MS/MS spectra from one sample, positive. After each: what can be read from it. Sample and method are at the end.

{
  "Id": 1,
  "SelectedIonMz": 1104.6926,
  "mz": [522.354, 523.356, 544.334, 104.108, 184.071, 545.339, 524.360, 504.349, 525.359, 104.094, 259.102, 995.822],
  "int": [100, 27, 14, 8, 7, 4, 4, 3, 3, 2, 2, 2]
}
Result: Ion formula probably C56H104N3O14P2+. Another ion of the same compound would help confirm this. Much of the strong signal is not assigned to this ion. Eluted at 6.9 min.

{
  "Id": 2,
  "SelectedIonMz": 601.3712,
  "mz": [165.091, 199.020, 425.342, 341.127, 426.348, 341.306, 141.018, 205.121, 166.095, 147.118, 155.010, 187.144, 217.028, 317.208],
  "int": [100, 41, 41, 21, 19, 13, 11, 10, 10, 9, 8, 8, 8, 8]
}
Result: Ion formula probably C33H54NaO8+. Another ion of the same compound would help confirm this. Eluted at 6.9 min.
Fragment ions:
  141.018 = C6H5O4+
  147.118 = C11H15+
  165.091 = C10H13O2+
  341.127 = C16H21O8+
  341.306 = C21H41O3+

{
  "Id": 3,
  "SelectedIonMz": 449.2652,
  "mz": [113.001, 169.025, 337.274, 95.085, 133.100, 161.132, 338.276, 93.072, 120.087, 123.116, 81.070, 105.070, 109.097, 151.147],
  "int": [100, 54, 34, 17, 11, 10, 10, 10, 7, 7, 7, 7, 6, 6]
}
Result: Ion C22H42O7P+, likely [M+H]+ of C22H41O7P; structure open. Class: Glycerophospholipids. Eluted at 7.0 min.
Structure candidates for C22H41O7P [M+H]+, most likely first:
  CCCCCC=CCC=CCCCCCCCC(=O)OCC(O)COP(=O)(O)OC, p=0.48
  CCCCCC=CCC=CCCCCCCCC(=O)OC(CO)COP(=O)(O)OC (in silico), p=0.05
  other, p=0.47
Fragment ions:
  81.070 = C6H9+
  95.085 = C7H11+
  105.070 = C8H9+
  113.001 = CH6O4P+
  123.116 = C9H15+
  133.100 = C10H13+
  151.147 = C11H19+
  161.132 = C12H17+
  169.025 = C4H10O5P+
  337.274 = C21H37O3+

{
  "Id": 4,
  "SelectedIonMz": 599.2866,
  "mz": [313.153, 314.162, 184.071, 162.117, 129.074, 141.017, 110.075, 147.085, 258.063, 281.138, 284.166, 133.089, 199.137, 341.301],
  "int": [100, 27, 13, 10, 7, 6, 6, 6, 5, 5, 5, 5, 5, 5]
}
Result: Ion C34H39N4O6+, likely [M+H]+ of C34H38N4O6; structure open. Class: Tetrapyrroles and derivatives. This scan alone may not settle the call. Eluted at 7.1 min.
Structure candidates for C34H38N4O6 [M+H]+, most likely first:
  C=CC1=C(C)C(=Cc2[nH]c(Cc3[nH]c(C=C4NC(=O)C(C)=C4C=C)c(C)c3CCC(=O)O)c(CCC(=O)OC)c2C)NC1=O, p=0.14
  C=CC1=C(C)C(=O)NC1=Cc1[nH]c(C(C)c2[nH]c(C=C3NC(=O)C(C)=C3C=C)c(C)c2CCC(=O)O)c(CCC(=O)O)c1C, p=0.08
  C=CC1=C(C)C(=Cc2[nH]c(Cc3[nH]c(C=C4NC(=O)C(C)=C4C=C)c(C)c3CCC(=O)OC)c(CCC(=O)O)c2C)NC1=O, p=0.06
  C=CC1=C(C)C(=O)NC1=Cc1[nH]c(Cc2[nH]c(C=C3NC(=O)C(C)=C3C=C)c(C)c2CCC(=O)OC)c(CCC(=O)O)c1C, p=0.04
  other, p=0.68
Fragment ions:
  141.017 = C6H5O4+
  184.071 = C7H10N3O3+
  284.166 = C18H22NO2+

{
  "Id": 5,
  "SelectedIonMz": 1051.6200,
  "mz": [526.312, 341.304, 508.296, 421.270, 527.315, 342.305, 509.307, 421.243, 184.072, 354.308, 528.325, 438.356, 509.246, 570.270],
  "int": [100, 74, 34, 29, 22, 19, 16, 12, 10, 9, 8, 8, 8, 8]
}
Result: Composition C48H97N2O18P2+; not identified further. Class: Glycerophospholipids. Eluted at 7.1 min.
Fragment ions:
  184.072 = C5H15NO4P+
  438.356 = C26H48NO4+

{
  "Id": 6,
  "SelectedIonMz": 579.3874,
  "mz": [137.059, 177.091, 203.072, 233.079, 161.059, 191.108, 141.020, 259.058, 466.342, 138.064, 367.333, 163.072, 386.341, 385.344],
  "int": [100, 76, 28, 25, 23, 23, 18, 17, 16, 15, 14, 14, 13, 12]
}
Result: Ion formula probably C33H55O8+. Eluted at 7.1 min.
Fragment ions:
  137.059 = C8H9O2+
  141.020 = C6H5O4+
  161.059 = C10H9O2+
  177.091 = C11H13O2+
  191.108 = C12H15O2+
  203.072 = C12H11O3+
  233.079 = C13H13O4+
  259.058 = C14H11O5+
  367.333 = C27H43+
  385.344 = C27H45O+

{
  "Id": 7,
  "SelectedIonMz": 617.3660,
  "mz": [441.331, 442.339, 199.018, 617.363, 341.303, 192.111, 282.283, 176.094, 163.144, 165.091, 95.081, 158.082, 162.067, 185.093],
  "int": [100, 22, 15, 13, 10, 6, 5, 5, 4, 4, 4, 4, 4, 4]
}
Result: Ion C33H54NaO9+, likely [M+Na]+ of C33H54O9; structure open. Eluted at 7.1 min.
Fragment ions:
  165.091 = C10H13O2+
  185.093 = C11H14NaO+
  341.303 = C21H41O3+
  441.331 = C27H46NaO3+
  617.363 = C33H54NaO9+ precursor

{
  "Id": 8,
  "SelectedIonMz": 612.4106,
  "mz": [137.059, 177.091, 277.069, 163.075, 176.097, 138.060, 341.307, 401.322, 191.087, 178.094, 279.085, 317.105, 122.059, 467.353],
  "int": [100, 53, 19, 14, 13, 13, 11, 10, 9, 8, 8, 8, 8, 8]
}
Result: Ion C33H58NO9+, likely [M+NH4]+ of C33H54O9; structure open. Class: Prenol lipids. This scan alone may not settle the call. Eluted at 7.1 min.
Fragment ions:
  137.059 = C8H9O2+
  163.075 = C10H11O2+
  177.091 = C11H13O2+
  191.087 = C15H11+
  277.069 = C14H13O6+
  279.085 = C14H15O6+
  341.307 = C21H41O3+

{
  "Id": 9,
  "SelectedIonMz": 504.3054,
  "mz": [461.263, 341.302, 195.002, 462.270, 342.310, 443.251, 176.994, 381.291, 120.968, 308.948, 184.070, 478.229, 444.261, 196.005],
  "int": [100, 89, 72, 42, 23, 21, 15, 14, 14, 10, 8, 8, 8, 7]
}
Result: Probably LPE 18:0, C23H48NO7P, as [M+Na]+. Eluted at 7.2 min.
Fragment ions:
  120.968 = C2H2O4P+
  195.002 = C3H9NaO6P+
  341.302 = C21H41O3+
  443.251 = C21H41NaO6P+
  461.263 = C21H43NaO7P+

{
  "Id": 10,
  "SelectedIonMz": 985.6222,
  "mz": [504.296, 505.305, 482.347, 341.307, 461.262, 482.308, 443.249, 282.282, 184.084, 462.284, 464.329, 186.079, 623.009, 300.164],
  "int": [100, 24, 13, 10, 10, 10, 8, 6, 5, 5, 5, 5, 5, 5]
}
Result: Ion formula probably C46H96N2NaO14P2+. This scan alone may not settle the call. Eluted at 7.2 min.
Fragment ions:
  282.282 = C18H36NO+

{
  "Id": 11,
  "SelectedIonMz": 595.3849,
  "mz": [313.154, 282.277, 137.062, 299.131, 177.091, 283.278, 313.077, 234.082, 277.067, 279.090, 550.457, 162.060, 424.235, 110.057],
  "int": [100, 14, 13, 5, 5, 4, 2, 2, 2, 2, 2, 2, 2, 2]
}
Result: Ion formula probably C33H55O9+. Another ion of the same compound would help confirm this. Much of the strong signal is not assigned to this ion. Eluted at 7.3 min.

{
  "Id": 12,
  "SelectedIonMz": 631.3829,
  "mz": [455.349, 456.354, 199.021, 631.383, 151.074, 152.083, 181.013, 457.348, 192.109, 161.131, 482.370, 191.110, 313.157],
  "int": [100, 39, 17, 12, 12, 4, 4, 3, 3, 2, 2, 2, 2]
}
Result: Ion C34H56NaO9+, likely [M+Na]+ of C34H56O9; structure open. Eluted at 7.3 min.
Fragment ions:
  199.021 = C6H8NaO6+
  455.349 = C28H48NaO3+
  631.383 = C34H56NaO9+ precursor

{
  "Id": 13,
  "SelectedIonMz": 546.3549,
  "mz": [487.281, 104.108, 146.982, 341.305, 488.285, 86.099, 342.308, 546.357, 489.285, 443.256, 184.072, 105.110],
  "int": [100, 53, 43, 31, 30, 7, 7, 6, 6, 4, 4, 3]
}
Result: Tentatively the lipid LPC 18:0 (C26H54NO7P, [M+Na]+). Eluted at 7.4 min.
Fragment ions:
  104.108 = C5H14NO+
  341.305 = C21H41O3+
  487.281 = C23H45NaO7P+
  546.357 = C26H54NNaO7P+ precursor

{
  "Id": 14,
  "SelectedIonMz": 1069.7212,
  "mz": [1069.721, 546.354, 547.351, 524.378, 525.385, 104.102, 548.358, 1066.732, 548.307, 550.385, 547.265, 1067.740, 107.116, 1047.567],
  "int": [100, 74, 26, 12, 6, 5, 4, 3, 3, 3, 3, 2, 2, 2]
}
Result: Ion formula probably C52H108N2NaO14P2+. Another ion of the same compound would help confirm this. Much of the strong signal is not assigned to this ion. Eluted at 7.4 min.

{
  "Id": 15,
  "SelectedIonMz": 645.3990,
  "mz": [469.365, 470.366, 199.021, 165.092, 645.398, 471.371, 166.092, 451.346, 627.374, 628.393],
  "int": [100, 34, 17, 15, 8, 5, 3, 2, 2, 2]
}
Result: Ion C35H58NaO9+, likely [M+Na]+ of C35H58O9; structure open. This scan alone may not settle the call. Eluted at 7.5 min.
Fragment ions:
  165.092 = C10H13O2+
  199.021 = C6H8NaO6+
  469.365 = C29H50NaO3+
  645.398 = C35H58NaO9+ precursor

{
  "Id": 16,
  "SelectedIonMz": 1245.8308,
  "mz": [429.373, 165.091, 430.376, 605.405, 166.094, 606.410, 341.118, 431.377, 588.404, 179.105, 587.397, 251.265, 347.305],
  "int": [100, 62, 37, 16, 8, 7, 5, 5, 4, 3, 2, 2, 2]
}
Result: Ion formula probably C70H117O18+. This scan alone may not settle the call. Eluted at 7.5 min.
Fragment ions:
  165.091 = C10H13O2+
  341.118 = C23H17O3+
  429.373 = C29H49O2+

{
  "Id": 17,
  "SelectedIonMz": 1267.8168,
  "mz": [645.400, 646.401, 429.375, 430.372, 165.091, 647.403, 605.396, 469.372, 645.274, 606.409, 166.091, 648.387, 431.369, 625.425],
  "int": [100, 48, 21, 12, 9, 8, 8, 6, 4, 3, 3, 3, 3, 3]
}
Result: Ion formula probably C70H116NaO18+. Much of the strong signal is not assigned to this ion. Eluted at 7.5 min.

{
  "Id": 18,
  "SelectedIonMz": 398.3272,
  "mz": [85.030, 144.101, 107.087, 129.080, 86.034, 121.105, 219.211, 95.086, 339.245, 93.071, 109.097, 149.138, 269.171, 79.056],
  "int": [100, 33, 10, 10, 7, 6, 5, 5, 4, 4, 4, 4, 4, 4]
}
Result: Composition C23H44NO4+; not identified further. Much of the strong signal is not assigned to this ion. Eluted at 7.6 min.

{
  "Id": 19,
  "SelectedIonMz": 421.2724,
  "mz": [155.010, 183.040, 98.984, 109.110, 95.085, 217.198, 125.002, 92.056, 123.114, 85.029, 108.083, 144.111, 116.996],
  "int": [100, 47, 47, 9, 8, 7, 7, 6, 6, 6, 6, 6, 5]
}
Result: Ion formula probably C21H42O6P+. Eluted at 7.6 min.
Fragment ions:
  85.029 = C4H5O2+
  95.085 = C7H11+
  98.984 = H4O4P+
  155.010 = C3H8O5P+
  183.040 = C5H12O5P+

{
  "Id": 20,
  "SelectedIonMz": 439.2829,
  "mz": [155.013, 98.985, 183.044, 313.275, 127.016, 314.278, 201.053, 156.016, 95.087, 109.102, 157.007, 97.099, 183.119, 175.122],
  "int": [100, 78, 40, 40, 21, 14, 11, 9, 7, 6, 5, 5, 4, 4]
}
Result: Composition C21H44O7P+; not identified further. Eluted at 7.6 min.

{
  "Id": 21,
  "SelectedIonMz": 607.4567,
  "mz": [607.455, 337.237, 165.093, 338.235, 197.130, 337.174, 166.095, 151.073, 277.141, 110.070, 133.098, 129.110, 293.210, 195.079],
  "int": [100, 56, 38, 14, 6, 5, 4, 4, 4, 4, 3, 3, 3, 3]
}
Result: Ion formula probably C34H64NaO7+. Eluted at 7.6 min.
Fragment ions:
  151.073 = C7H12NaO2+
  165.093 = C10H13O2+
  607.455 = C34H64NaO7+ precursor

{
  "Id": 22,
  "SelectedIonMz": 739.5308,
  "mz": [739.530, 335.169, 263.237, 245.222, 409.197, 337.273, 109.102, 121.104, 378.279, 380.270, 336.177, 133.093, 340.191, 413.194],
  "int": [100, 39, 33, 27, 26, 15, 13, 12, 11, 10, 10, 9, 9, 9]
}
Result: Ion formula probably C42H76O8P+. Eluted at 7.8 min.

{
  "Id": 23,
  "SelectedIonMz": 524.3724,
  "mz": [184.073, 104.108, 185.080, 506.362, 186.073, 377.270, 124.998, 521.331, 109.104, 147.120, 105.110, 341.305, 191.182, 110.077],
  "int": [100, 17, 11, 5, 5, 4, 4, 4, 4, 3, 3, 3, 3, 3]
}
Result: Composition C26H55NO7P+; not identified further. Class: Glycerophospholipids. This scan alone may not settle the call. Eluted at 7.9 min.
Fragment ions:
  104.108 = C5H14NO+
  184.073 = C5H15NO4P+
  185.080 = C9H13O4+
  377.270 = C23H37O4+
  506.362 = C26H53NO6P+

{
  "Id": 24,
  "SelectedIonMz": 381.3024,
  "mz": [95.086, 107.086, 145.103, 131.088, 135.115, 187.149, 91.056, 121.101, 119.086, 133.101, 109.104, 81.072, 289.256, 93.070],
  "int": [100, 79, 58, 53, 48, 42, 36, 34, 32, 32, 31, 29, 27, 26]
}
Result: Tentatively the lipid MG 20:3 (C23H40O4, [M+H]+). Eluted at 8.0 min.
Fragment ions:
  81.072 = C6H9+
  91.056 = C7H7+
  93.070 = C7H9+
  95.086 = C7H11+
  107.086 = C8H11+
  119.086 = C9H11+
  121.101 = C9H13+
  133.101 = C10H13+
  135.115 = C10H15+
  187.149 = C14H19+
  289.256 = C20H33O+

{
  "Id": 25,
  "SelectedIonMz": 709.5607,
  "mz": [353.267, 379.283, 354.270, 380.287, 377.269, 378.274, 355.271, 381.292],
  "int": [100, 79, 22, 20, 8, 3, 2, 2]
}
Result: Ion formula probably C42H77O8+. Another ion of the same compound would help confirm this. Eluted at 8.2 min.
Fragment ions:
  353.267 = C21H37O4+
  377.269 = C23H37O4+
  379.283 = C23H39O4+

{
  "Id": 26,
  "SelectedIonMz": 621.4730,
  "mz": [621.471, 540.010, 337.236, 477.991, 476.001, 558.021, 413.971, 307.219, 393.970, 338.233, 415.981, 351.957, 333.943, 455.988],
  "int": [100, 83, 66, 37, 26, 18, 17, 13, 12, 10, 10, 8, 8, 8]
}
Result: Composition C35H66NaO7+; not identified further. Another ion of the same compound would help confirm this. Much of the strong signal is not assigned to this ion. Eluted at 8.4 min.

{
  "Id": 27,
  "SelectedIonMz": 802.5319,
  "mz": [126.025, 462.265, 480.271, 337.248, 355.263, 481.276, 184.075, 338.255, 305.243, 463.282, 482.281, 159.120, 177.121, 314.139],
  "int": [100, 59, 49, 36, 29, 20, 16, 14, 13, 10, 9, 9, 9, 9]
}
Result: Ion formula probably C44H78NNaO8P+. Another ion of the same compound would help confirm this. Eluted at 8.7 min.
Fragment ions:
  462.265 = C22H41NO7P+

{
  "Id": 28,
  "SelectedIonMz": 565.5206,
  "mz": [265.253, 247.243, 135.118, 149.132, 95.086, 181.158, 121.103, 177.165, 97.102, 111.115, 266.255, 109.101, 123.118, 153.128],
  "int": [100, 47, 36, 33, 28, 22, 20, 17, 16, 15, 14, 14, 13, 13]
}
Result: Composition C36H69O4+; not identified further. Class: Fatty Acyls. This scan alone may not settle the call. Eluted at 8.8 min.
Fragment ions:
  95.086 = C7H11+
  97.102 = C7H13+
  109.101 = C8H13+
  111.115 = C8H15+
  121.103 = C9H13+
  123.118 = C9H15+
  135.118 = C10H15+
  149.132 = C11H17+
  153.128 = C10H17O+
  177.165 = C13H21+
  181.158 = C12H21O+
  247.243 = C18H31+
  265.253 = C18H33O+

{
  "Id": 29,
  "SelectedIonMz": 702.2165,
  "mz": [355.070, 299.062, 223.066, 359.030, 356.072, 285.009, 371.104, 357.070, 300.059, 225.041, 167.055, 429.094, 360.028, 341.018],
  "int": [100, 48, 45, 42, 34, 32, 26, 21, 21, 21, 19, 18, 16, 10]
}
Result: Reads as siloxane background ion. Eluted at 9.7 min.

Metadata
Organism or sample type: Mus musculus
Mass spectrometer: maXis
Preparation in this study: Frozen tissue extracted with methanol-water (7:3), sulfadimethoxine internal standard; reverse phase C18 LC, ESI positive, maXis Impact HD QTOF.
Health: healthy
Background: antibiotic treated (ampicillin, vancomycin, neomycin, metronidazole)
Treatment: gavage of Tyrosocholic acid
Extract: methanol-water (7:3)
Material: ileum
Method: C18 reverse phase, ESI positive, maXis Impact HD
Dataset: Antibiotic Mice All Tissue
Keywords: Antibiotics, Bile Acids, Mice tissue
